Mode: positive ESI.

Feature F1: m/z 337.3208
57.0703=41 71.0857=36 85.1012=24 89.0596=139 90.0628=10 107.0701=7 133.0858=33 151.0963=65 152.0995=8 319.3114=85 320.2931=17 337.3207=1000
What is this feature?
Best ion formula, uncertain: C21H41N2O+. Retention 7.0 min.

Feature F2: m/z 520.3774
57.0703=61 [C4H9+] 65.9766=13 69.0701=57 [C5H9+] 71.0857=15 73.0654=13 81.0699=63 [C6H9+] 83.0856=30 [C6H11+] 85.1012=20 87.0442=27 [C4H7O2+] 89.0597=295 95.0855=71 [C7H11+] 97.1008=18 105.0700=127 [C8H9+] 109.1010=65 [C8H13+] 119.0854=19 123.1163=31 [C9H15+] 131.0854=67 [C10H11+] 133.0860=141 135.1169=15 137.1322=21 145.1008=29 [C11H13+] 147.1168=21 156.1327=13 177.1121=20 192.1017=629 [C11H14NO2+] 193.1041=19 199.1698=19 203.1789=34 [C15H23+] 216.1022=307 [C13H14NO2+] 227.2007=32 [C14H27O2+] 311.2954=114 [C20H39O2+] 395.4182=14 447.3484=15 502.3677=421 [C34H48NO2+ loss of H2O] 503.3700=55 520.3780=1000 [precursor]
Annotation?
Best ion formula, uncertain: C34H50NO3+. Retention 8.7 min.

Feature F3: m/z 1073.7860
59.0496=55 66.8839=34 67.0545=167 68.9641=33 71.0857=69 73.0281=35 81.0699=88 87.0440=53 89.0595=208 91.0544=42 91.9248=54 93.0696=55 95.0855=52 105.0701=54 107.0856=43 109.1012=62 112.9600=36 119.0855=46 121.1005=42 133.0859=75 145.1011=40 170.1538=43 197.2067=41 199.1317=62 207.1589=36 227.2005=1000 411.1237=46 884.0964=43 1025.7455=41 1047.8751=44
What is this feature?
Small ions: 109.1012 C8H13+, 105.0701 C8H9+, 95.0855 C7H11+, 93.0696 C7H9+, 89.0595 C4H9O2+, 87.0440 C4H7O2+, 81.0699 C6H9+, 71.0857 C5H11+, 67.0545 C5H7+, 59.0496 C3H7O+. Possible markers: 89.0595 (polyethylene glycol unit). Formula: undetermined. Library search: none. Retention 9.0 min.

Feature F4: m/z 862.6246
57.0340=23 57.0702=48 [C4H9+] 59.0495=175 [C3H7O+] 66.9330=28 69.0700=32 72.0447=141 [C3H6NO+] 81.0698=31 89.0598=99 91.0544=32 93.0698=29 95.0858=48 [C7H11+] 99.0443=23 109.1008=33 121.1014=35 131.0704=29 133.0858=44 264.2684=319 [C18H34N+] 283.2626=110 [C18H35O2+] 297.2780=1000 [C19H37O2+] 311.2934=903 [C20H39O2+] 311.3282=44 325.3098=59 [C21H41O2+] 402.7008=26 439.3744=28
What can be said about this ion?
Best ion formula, uncertain: C46H88NO13+. Retention 9.1 min.

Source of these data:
Sample origin: Homo sapiens
Instrument: Q Exactive
Study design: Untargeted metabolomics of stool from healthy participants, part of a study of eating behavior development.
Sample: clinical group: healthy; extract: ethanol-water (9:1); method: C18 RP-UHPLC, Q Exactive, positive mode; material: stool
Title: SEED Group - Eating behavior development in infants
Keywords: Metabolomics
Accession: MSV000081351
